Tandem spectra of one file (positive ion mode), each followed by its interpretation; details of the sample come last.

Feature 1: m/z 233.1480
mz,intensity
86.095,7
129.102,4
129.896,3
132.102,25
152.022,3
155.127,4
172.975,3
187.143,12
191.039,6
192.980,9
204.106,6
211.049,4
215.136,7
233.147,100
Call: Likely formula C10H20N2O4 ([M+H]+, ion C10H21N2O4+). Observed at 89 s.

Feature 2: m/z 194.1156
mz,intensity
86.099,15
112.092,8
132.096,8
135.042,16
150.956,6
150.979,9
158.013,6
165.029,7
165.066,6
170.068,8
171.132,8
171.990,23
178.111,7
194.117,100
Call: Ion formula probably C11H16NO2+. This scan alone may not settle the call. Observed at 89 s.

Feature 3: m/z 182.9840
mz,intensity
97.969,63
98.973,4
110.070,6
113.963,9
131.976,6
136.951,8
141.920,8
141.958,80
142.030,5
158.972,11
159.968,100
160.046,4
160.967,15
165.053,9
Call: Reads as inorganic or metal-containing ion. Estimated probability 0.80. Observed at 90 s.

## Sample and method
Species: Mus musculus
MS platform: maXis
Preparation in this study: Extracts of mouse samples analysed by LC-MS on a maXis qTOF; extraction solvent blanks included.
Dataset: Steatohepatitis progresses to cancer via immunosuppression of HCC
